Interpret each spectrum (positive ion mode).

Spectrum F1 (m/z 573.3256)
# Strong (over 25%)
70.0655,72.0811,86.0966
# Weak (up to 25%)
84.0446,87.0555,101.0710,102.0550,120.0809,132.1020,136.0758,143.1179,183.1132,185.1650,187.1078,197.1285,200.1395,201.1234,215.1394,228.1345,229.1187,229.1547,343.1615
Fragments with one fitting formula: 102.0550 C4H8NO2+, 101.0710 C4H9N2O+, 87.0555 C3H7N2O+, 86.0966 C5H12N+, 84.0446 C4H6NO+, 72.0811 C4H10N+, 70.0655 C4H8N+. Candidate ion formulas, none certain: C25H45N6O9+ (score 0.10, explains 100%). It comes off at 2.3 min.

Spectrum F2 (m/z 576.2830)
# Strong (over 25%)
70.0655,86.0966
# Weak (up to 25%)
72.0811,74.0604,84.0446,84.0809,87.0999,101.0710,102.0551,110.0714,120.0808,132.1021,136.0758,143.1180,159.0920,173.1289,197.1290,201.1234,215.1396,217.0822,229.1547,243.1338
Fragments with one fitting formula: 159.0920 C10H11N2+, 102.0551 C4H8NO2+, 101.0710 C4H9N2O+, 86.0966 C5H12N+, 84.0809 C5H10N+, 84.0446 C4H6NO+, 74.0604 C3H8NO+, 72.0811 C4H10N+, 70.0655 C4H8N+. It comes off at 2.3 min.

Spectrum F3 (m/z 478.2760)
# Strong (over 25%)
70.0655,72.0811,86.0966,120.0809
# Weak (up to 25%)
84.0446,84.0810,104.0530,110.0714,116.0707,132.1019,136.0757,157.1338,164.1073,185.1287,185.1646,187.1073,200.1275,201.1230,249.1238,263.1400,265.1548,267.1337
Fragments with one fitting formula: 116.0707 C5H10NO2+, 86.0966 C5H12N+, 84.0810 C5H10N+, 84.0446 C4H6NO+, 72.0811 C4H10N+, 70.0655 C4H8N+. It comes off at 2.3 min.

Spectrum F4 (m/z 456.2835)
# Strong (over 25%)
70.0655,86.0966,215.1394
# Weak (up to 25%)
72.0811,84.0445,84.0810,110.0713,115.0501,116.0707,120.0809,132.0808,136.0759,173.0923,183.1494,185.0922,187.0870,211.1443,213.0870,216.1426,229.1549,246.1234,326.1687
C21H38N5O6+; most likely C21H37N5O6 as [M+H]+. No structure assigned. Class: Polypeptides. This scan alone may not settle the call. Confidence 0.90. It comes off at 2.3 min.
Peaks:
m/z 246.1234 C13H16N3O2+
m/z 229.1549 C11H21N2O3+
m/z 215.1394 C10H19N2O3+
m/z 213.0870 C9H13N2O4+
m/z 211.1443 C11H19N2O2+
m/z 187.0870 C11H11N2O+
m/z 185.0922 C8H13N2O3+
m/z 183.1494 C10H19N2O+
m/z 136.0759 C8H10NO+
m/z 132.0808 C9H10N+
m/z 116.0707 C5H10NO2+
m/z 110.0713 C5H8N3+
m/z 86.0966 C5H12N+
m/z 84.0810 C5H10N+
m/z 84.0445 C4H6NO+
m/z 72.0811 C4H10N+
m/z 70.0655 C4H8N+

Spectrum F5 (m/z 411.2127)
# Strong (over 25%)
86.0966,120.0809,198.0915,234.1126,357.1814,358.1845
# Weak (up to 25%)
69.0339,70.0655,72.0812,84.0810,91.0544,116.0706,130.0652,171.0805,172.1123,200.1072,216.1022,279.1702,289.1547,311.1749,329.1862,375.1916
C20H31N2O7+; most likely C20H30N2O7 as [M+H]+. No structure assigned. Confidence 0.80. It comes off at 2.3 min.
Peaks:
m/z 375.1916 C20H27N2O5+ (2 H2O lost)
m/z 357.1814 C20H25N2O4+ (3 H2O lost)
m/z 329.1862 C19H25N2O3+ (CH6O4 lost)
m/z 311.1749 C19H23N2O2+
m/z 289.1547 C16H21N2O3+
m/z 279.1702 C15H23N2O3+
m/z 234.1126 C13H16NO3+
m/z 216.1022 C13H14NO2+
m/z 200.1072 C13H14NO+
m/z 198.0915 C13H12NO+
m/z 172.1123 C12H14N+
m/z 171.0805 C12H11O+
m/z 130.0652 C9H8N+
m/z 116.0706 C5H10NO2+
m/z 91.0544 C7H7+
m/z 86.0966 C5H12N+
m/z 84.0810 C5H10N+
m/z 72.0812 C4H10N+
m/z 70.0655 C4H8N+
m/z 69.0339 C4H5O+

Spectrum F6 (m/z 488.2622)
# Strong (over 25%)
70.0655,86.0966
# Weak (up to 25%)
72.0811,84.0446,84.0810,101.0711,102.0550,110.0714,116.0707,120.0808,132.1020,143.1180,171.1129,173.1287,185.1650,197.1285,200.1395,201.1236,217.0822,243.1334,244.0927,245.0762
Fragments with one fitting formula: 116.0707 C5H10NO2+, 102.0550 C4H8NO2+, 101.0711 C4H9N2O+, 86.0966 C5H12N+, 84.0810 C5H10N+, 84.0446 C4H6NO+, 72.0811 C4H10N+, 70.0655 C4H8N+. It comes off at 2.3 min.

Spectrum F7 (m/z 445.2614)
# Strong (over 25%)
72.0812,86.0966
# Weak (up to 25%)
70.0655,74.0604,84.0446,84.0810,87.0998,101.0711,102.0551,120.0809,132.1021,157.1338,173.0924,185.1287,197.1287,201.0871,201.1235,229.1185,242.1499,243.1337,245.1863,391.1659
Fragments with one fitting formula: 102.0551 C4H8NO2+, 101.0711 C4H9N2O+, 86.0966 C5H12N+, 84.0810 C5H10N+, 84.0446 C4H6NO+, 72.0812 C4H10N+, 70.0655 C4H8N+. It comes off at 2.3 min.

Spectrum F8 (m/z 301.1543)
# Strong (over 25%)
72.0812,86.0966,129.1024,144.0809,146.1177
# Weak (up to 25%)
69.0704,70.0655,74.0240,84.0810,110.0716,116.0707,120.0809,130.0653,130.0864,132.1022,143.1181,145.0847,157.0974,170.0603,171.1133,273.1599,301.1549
Tentative composition C17H21N2O3+. This scan alone may not settle the call. Confidence 0.86. It comes off at 2.4 min.
Peaks:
m/z 301.1549 C17H21N2O3+ (precursor)
m/z 171.1133 C8H15N2O2+
m/z 170.0603 C11H8NO+
m/z 157.0974 C7H13N2O2+
m/z 146.1177 C7H16NO2+
m/z 144.0809 C10H10N+
m/z 143.1181 C7H15N2O+
m/z 132.1022 C6H14NO2+
m/z 130.0864 C6H12NO2+
m/z 130.0653 C9H8N+
m/z 129.1024 C6H13N2O+
m/z 116.0707 C5H10NO2+
m/z 86.0966 C5H12N+
m/z 84.0810 C5H10N+
m/z 74.0240 C2H4NO2+
m/z 72.0812 C4H10N+
m/z 70.0655 C4H8N+
m/z 69.0704 C5H9+

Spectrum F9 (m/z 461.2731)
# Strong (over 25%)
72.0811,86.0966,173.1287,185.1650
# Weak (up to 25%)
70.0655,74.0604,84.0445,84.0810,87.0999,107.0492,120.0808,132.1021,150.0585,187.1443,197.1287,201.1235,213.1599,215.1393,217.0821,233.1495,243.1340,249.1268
Fragments with one fitting formula: 86.0966 C5H12N+, 84.0810 C5H10N+, 84.0445 C4H6NO+, 74.0604 C3H8NO+, 72.0811 C4H10N+, 70.0655 C4H8N+. It comes off at 2.4 min.

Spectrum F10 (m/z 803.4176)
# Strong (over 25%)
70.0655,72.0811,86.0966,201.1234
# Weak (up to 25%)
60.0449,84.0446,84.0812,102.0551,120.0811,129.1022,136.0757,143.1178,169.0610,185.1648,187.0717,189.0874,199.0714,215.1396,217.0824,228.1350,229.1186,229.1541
Fragments with one fitting formula: 169.0610 C7H9N2O3+, 102.0551 C4H8NO2+, 86.0966 C5H12N+, 84.0812 C5H10N+, 84.0446 C4H6NO+, 72.0811 C4H10N+, 70.0655 C4H8N+, 60.0449 C2H6NO+. It comes off at 2.4 min.

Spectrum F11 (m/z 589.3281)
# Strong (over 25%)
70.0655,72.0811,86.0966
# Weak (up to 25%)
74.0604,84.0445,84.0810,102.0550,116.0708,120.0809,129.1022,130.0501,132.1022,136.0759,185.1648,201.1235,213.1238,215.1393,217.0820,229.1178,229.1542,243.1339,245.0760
Fragments with one fitting formula: 132.1022 C6H14NO2+, 130.0501 C5H8NO3+, 116.0708 C5H10NO2+, 102.0550 C4H8NO2+, 86.0966 C5H12N+, 84.0810 C5H10N+, 84.0445 C4H6NO+, 74.0604 C3H8NO+, 72.0811 C4H10N+, 70.0655 C4H8N+. It comes off at 2.4 min.

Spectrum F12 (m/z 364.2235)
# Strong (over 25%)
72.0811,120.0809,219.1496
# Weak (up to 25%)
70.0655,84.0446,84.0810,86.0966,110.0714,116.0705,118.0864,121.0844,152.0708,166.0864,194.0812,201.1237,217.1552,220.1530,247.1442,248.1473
Tentatively Val-Phe-Val, CC(C)C(N)C(=O)NC(Cc1ccccc1)C(=O)NC(C(=O)O)C(C)C or a related isomer (C19H29N3O4, [M+H]+). Class: Polypeptides. Confidence 0.52. It comes off at 2.4 min.
Peaks:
m/z 247.1442 C14H19N2O2+
m/z 219.1496 C13H19N2O+
m/z 217.1552 C10H21N2O3+
m/z 194.0812 C10H12NO3+
m/z 166.0864 C9H12NO2+
m/z 86.0966 C5H12N+
m/z 84.0810 C5H10N+
m/z 72.0811 C4H10N+
m/z 70.0655 C4H8N+
Chance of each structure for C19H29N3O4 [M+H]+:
Phe-Val-Val, CC(C)C(NC(=O)C(NC(=O)C(N)Cc1ccccc1)C(C)C)C(=O)O, p=0.30
Val-Phe-Val, CC(C)C(N)C(=O)NC(Cc1ccccc1)C(=O)NC(C(=O)O)C(C)C, p=0.05
none of these, p=0.65

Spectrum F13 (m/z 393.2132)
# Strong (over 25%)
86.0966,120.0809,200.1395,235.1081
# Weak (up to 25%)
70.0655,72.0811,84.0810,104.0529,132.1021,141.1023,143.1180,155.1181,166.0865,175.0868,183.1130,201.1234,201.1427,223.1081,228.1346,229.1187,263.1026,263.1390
Tentatively Leu-Asn-Phe, CC(C)CC(N)C(=O)NC(CC(N)=O)C(=O)NC(Cc1ccccc1)C(=O)O or a related isomer (C19H28N4O5, [M+H]+). Class: Polypeptides. Confidence 0.52. It comes off at 2.4 min.
Peaks:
m/z 263.1390 C14H19N2O3+
m/z 235.1081 C12H15N2O3+
m/z 229.1187 C10H17N2O4+
m/z 228.1346 C10H18N3O3+
m/z 223.1081 C11H15N2O3+
m/z 201.1234 C9H17N2O3+
m/z 200.1395 C9H18N3O2+
m/z 183.1130 C9H15N2O2+
m/z 175.0868 C10H11N2O+
m/z 166.0865 C9H12NO2+
m/z 155.1181 C8H15N2O+
m/z 143.1180 C7H15N2O+
m/z 141.1023 C7H13N2O+
m/z 132.1021 C6H14NO2+
m/z 86.0966 C5H12N+
m/z 84.0810 C5H10N+
m/z 72.0811 C4H10N+
m/z 70.0655 C4H8N+

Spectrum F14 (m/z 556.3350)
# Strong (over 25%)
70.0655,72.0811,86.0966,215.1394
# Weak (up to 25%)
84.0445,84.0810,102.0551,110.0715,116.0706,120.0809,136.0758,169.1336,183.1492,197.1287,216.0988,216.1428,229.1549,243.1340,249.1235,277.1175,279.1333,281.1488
C26H46N5O8+; most likely C26H45N5O8 as [M+H]+. No structure assigned. Confidence 0.71. It comes off at 2.4 min.
Peaks:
m/z 281.1488 C14H21N2O4+
m/z 277.1175 C14H17N2O4+
m/z 249.1235 C13H17N2O3+
m/z 243.1340 C11H19N2O4+
m/z 229.1549 C11H21N2O3+
m/z 215.1394 C10H19N2O3+
m/z 197.1287 C10H17N2O2+
m/z 169.1336 C9H17N2O+
m/z 136.0758 C8H10NO+
m/z 116.0706 C5H10NO2+
m/z 102.0551 C4H8NO2+
m/z 86.0966 C5H12N+
m/z 84.0810 C5H10N+
m/z 84.0445 C4H6NO+
m/z 72.0811 C4H10N+
m/z 70.0655 C4H8N+

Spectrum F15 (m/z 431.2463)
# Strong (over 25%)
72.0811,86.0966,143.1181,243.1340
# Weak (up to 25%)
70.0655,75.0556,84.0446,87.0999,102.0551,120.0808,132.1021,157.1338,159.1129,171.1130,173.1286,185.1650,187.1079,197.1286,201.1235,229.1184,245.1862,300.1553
Fragments with one fitting formula: 102.0551 C4H8NO2+, 86.0966 C5H12N+, 84.0446 C4H6NO+, 72.0811 C4H10N+, 70.0655 C4H8N+. It comes off at 2.4 min.

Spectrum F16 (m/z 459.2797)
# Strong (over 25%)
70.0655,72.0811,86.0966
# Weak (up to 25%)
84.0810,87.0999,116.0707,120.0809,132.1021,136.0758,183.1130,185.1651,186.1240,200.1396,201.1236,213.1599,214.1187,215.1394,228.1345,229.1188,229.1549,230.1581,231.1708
Tentative composition C21H39N4O7+. Confidence 0.70. It comes off at 2.4 min.
Peaks:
m/z 231.1708 C11H23N2O3+
m/z 229.1549 C11H21N2O3+
m/z 229.1188 C10H17N2O4+
m/z 228.1345 C10H18N3O3+
m/z 215.1394 C10H19N2O3+
m/z 214.1187 C9H16N3O3+
m/z 213.1599 C11H21N2O2+
m/z 201.1236 C9H17N2O3+
m/z 200.1396 C9H18N3O2+
m/z 186.1240 C8H16N3O2+
m/z 185.1651 C10H21N2O+
m/z 183.1130 C9H15N2O2+
m/z 136.0758 C8H10NO+
m/z 132.1021 C6H14NO2+
m/z 116.0707 C5H10NO2+
m/z 86.0966 C5H12N+
m/z 84.0810 C5H10N+
m/z 72.0811 C4H10N+
m/z 70.0655 C4H8N+

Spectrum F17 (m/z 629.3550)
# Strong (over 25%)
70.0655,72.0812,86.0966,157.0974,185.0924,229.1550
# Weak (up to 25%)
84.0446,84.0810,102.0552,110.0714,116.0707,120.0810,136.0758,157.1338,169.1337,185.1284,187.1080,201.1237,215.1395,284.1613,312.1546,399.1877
Fragments with one fitting formula: 116.0707 C5H10NO2+, 102.0552 C4H8NO2+, 86.0966 C5H12N+, 84.0810 C5H10N+, 84.0446 C4H6NO+, 72.0812 C4H10N+, 70.0655 C4H8N+. It comes off at 2.4 min.

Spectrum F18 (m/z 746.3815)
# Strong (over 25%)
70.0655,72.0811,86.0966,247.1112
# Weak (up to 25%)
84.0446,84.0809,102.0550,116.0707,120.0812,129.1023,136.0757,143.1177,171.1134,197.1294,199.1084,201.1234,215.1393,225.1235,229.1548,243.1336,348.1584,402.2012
Fragments with one fitting formula: 116.0707 C5H10NO2+, 102.0550 C4H8NO2+, 86.0966 C5H12N+, 84.0809 C5H10N+, 84.0446 C4H6NO+, 72.0811 C4H10N+, 70.0655 C4H8N+. It comes off at 2.5 min.

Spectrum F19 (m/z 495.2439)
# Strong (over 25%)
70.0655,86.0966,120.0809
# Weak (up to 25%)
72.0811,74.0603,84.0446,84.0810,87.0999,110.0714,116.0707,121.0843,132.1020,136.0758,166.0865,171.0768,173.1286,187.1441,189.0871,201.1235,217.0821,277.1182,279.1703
Tentative composition C23H35N4O8+. Confidence 0.56. It comes off at 2.5 min.
Peaks:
m/z 279.1703 C15H23N2O3+
m/z 277.1182 C14H17N2O4+
m/z 217.0821 C8H13N2O5+
m/z 201.1235 C9H17N2O3+
m/z 189.0871 C7H13N2O4+
m/z 187.1441 C9H19N2O2+
m/z 173.1286 C8H17N2O2+
m/z 171.0768 C7H11N2O3+
m/z 166.0865 C9H12NO2+
m/z 136.0758 C8H10NO+
m/z 132.1020 C6H14NO2+
m/z 116.0707 C5H10NO2+
m/z 110.0714 C5H8N3+
m/z 86.0966 C5H12N+
m/z 84.0810 C5H10N+
m/z 84.0446 C4H6NO+
m/z 74.0603 C3H8NO+
m/z 72.0811 C4H10N+
m/z 70.0655 C4H8N+

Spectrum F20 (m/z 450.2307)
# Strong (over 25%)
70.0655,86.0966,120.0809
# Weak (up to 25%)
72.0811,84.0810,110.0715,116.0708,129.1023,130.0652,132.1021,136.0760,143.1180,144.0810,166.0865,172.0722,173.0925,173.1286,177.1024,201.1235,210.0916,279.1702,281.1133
Fragments with one fitting formula: 144.0810 C10H10N+, 130.0652 C9H8N+, 116.0708 C5H10NO2+, 86.0966 C5H12N+, 84.0810 C5H10N+, 72.0811 C4H10N+, 70.0655 C4H8N+. It comes off at 2.5 min.

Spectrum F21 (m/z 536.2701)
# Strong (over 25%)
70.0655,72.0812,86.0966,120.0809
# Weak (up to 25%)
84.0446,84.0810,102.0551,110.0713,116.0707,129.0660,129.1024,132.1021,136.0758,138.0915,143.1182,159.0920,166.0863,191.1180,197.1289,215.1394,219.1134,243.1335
C25H38N5O8+; most likely C25H37N5O8 as [M+H]+. No structure assigned. Confidence 0.88. It comes off at 2.5 min.
Peaks:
m/z 243.1335 C11H19N2O4+
m/z 219.1134 C12H15N2O2+
m/z 215.1394 C10H19N2O3+
m/z 197.1289 C10H17N2O2+
m/z 191.1180 C11H15N2O+
m/z 166.0863 C9H12NO2+
m/z 159.0920 C10H11N2+
m/z 143.1182 C7H15N2O+
m/z 138.0915 C8H12NO+
m/z 136.0758 C8H10NO+
m/z 132.1021 C6H14NO2+
m/z 129.1024 C6H13N2O+
m/z 129.0660 C5H9N2O2+
m/z 116.0707 C5H10NO2+
m/z 110.0713 C5H8N3+
m/z 102.0551 C4H8NO2+
m/z 86.0966 C5H12N+
m/z 84.0810 C5H10N+
m/z 84.0446 C4H6NO+
m/z 72.0812 C4H10N+
m/z 70.0655 C4H8N+
Chance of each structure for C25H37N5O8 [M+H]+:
CC(C)CC(NC(=O)C(N)CCC(=O)O)C(=O)NC(CCC(N)=O)C(=O)NC(Cc1ccccc1)C(=O)O (in silico), p=0.15
none of these, p=0.85

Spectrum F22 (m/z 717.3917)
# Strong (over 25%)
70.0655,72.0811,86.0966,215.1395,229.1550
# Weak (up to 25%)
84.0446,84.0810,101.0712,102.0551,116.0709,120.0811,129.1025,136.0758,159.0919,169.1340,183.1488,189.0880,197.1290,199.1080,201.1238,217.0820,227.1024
Fragments with one fitting formula: 169.1340 C9H17N2O+, 159.0919 C10H11N2+, 129.1025 C6H13N2O+, 116.0709 C5H10NO2+, 102.0551 C4H8NO2+, 101.0712 C4H9N2O+, 86.0966 C5H12N+, 84.0810 C5H10N+, 84.0446 C4H6NO+, 72.0811 C4H10N+, 70.0655 C4H8N+. It comes off at 2.5 min.

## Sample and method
Source: Mus musculus
Instrument: QExactive
Material: feces
Strain: DBA/2J
Time: 2 weeks
Title: Mouse Paroxetine administration
Tags: fecal metabolome, paroxetine, mouse
Repository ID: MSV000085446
